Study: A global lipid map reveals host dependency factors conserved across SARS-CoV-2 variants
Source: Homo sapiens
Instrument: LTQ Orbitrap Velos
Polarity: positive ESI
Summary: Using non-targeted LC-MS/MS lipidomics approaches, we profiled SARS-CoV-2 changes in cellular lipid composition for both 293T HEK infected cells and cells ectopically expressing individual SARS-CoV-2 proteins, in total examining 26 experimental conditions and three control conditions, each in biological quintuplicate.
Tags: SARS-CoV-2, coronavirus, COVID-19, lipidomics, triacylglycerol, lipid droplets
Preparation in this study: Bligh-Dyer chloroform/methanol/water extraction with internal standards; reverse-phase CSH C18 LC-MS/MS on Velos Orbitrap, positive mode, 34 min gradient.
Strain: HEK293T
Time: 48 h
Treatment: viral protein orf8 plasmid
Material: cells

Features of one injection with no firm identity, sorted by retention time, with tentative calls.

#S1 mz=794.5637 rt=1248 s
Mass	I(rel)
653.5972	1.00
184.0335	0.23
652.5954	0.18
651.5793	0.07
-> Tentative composition C45H79NO8P+. What was isolated is the M+2 isotope of that ion.

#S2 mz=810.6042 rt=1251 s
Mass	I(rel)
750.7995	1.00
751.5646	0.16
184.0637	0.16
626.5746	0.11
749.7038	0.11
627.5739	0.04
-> Tentative composition C46H85NO8P+. Much of the strong signal is not assigned to this ion.

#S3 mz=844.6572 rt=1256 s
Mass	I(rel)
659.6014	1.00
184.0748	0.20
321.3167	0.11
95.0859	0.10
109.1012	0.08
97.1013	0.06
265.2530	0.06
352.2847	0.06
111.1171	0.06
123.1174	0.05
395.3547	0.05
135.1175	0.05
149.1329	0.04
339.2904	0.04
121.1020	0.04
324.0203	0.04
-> By mass alone: 123.1174 C9H15+, 111.1171 C8H15+, 97.1013 C7H13+, 95.0859 C7H11+.

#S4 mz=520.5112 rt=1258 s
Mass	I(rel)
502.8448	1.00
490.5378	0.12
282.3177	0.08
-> Tentative composition C34H66NO2+. Much of the strong signal is not assigned to this ion.

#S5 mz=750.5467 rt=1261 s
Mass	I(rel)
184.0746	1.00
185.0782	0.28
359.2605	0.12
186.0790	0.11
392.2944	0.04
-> Assigned ions: 359.2605 C23H35O3+, 184.0746 C5H15NO4P+. Tentative composition C43H77NO7P+. Likely class: Glycerophospholipids. Confidence 0.82.

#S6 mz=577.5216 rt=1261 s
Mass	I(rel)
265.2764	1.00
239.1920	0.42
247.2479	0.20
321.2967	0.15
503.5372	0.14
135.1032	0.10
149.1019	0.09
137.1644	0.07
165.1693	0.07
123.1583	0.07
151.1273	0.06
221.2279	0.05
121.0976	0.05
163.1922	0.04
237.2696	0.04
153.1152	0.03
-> Tentative composition C37H69O4+. This scan alone may not settle the call. Much of the strong signal is not assigned to this ion.

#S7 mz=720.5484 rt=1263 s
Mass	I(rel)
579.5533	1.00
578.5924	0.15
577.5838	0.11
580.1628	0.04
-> Tentative composition C39H77NO8P+. What was isolated is the M+2 isotope of that ion. Confidence 0.51.

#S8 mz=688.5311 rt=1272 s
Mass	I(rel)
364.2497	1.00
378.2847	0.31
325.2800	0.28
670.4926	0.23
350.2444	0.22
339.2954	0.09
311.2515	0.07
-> Tentative composition C38H75NO7P+.

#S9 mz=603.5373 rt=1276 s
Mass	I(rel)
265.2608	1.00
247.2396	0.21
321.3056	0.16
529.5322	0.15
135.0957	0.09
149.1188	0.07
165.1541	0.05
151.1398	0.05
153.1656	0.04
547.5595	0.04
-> Tentative composition C39H71O4+. Much of the strong signal is not assigned to this ion.

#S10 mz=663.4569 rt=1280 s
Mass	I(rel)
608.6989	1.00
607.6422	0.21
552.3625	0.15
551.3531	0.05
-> Ion formula C42H64O4P+; adduct and structure open. This scan alone may not settle the call. Much of the strong signal is not assigned to this ion.

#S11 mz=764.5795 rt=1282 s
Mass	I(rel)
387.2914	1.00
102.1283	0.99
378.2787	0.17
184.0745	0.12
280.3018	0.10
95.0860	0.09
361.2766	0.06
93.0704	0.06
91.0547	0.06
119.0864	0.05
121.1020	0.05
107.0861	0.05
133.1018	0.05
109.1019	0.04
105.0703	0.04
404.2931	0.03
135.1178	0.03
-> By mass alone: 119.0864 C9H11+, 102.1283 C6H16N+, 95.0860 C7H11+, 93.0704 C7H9+, 91.0547 C7H7+.

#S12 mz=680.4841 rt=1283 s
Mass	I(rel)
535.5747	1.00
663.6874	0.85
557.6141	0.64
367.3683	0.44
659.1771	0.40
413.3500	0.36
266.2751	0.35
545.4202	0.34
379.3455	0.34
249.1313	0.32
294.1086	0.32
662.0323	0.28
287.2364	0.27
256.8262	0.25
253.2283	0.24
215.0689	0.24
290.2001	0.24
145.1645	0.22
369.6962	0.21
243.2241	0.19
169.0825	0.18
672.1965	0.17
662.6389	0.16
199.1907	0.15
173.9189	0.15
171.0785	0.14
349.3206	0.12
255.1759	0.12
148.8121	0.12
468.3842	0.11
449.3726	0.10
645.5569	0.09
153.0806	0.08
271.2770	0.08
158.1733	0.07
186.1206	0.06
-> Tentative composition C42H67NO4P+. Another ion of the same compound would help confirm this. Much of the strong signal is not assigned to this ion.

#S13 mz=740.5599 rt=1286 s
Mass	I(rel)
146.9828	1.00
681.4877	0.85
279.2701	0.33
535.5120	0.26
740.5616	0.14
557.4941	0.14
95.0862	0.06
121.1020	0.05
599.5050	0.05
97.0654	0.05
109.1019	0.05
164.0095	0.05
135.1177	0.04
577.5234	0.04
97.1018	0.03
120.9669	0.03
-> Mass differences fit C3H9N to 681.4877. Likely formula C40H80NO7P ([M+Na]+, ion C40H80NNaO7P+). Likely class: Glycerophospholipids. Confidence 0.88.

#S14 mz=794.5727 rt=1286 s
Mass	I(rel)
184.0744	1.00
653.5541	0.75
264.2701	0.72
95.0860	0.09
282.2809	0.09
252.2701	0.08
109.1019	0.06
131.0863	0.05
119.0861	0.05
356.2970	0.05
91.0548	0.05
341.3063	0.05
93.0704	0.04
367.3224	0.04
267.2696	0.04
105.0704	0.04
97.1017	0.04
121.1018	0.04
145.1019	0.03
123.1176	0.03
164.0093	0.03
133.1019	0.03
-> Mass differences fit C2H8NO4P to 653.5541. Tentative composition C45H81NO8P+. Confidence 0.74.

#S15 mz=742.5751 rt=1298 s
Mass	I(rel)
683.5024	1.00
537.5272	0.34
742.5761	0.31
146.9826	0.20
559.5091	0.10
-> Mass differences fit C3H9N to 683.5024. Likely formula C40H82NO7P ([M+Na]+, ion C40H82NNaO7P+). Confidence 0.95.
